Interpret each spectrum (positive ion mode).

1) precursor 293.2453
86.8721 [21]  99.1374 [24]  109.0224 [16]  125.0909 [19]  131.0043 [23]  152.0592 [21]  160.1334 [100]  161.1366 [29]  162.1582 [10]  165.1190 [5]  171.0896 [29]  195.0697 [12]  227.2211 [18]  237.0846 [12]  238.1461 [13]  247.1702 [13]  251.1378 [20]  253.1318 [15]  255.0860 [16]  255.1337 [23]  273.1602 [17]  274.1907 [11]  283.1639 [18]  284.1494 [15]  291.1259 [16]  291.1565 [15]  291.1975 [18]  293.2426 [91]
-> Tentatively Edetol, CC(O)CN(CCN(CC(C)O)CC(C)O)CC(C)O (C14H32N2O4, [M+H]+). Much of the strong signal is not assigned to this ion. tR 4.8 min.

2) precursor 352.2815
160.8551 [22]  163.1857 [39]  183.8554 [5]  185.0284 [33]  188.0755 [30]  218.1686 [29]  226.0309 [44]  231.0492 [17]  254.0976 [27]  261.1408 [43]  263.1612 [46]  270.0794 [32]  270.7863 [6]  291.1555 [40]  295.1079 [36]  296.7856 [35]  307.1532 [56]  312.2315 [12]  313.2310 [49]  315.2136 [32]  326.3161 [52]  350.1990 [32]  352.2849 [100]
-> Best ion formula, uncertain: C19H39NNaO3+. Another ion of the same compound would help confirm this. Much of the strong signal is not assigned to this ion. tR 5.2 min.

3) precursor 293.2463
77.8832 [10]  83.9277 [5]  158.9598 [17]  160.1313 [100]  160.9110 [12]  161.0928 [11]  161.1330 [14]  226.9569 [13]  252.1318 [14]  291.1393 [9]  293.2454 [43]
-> Best ion formula, uncertain: C14H33N2O4+. This scan alone may not settle the call. Much of the strong signal is not assigned to this ion. tR 10.0 min.

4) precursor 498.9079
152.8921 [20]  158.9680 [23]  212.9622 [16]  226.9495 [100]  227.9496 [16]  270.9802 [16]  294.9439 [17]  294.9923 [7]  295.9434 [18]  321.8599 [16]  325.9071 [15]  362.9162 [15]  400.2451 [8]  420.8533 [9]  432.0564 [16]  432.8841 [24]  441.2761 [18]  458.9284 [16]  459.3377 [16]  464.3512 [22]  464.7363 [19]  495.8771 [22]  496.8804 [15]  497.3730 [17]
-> Likely inorganic or metal-containing ion. Estimated probability 0.65. tR 10.1 min.

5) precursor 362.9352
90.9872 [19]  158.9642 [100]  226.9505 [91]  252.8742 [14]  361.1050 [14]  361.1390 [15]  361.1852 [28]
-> Likely inorganic or metal-containing ion. This scan alone may not settle the call. Estimated probability 0.66. tR 10.1 min.

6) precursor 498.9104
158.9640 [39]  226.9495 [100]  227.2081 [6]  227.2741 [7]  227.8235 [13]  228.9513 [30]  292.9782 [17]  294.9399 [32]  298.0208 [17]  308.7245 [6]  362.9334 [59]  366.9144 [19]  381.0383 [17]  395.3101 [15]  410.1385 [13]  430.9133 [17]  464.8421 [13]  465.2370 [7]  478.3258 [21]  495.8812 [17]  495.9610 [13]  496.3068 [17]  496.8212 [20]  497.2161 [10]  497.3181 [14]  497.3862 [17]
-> Likely inorganic or metal-containing ion. Estimated probability 0.65. tR 10.1 min.

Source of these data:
Species: Homo sapiens
Mass spectrometer: maXis
Material: skin swab
Extract: ethanol-water (1:1)
Clinical group: healthy
Method: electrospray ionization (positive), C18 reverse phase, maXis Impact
Dataset: 3D molecular analysis of skin surface -man -Woman. MS/MS Data
MassIVE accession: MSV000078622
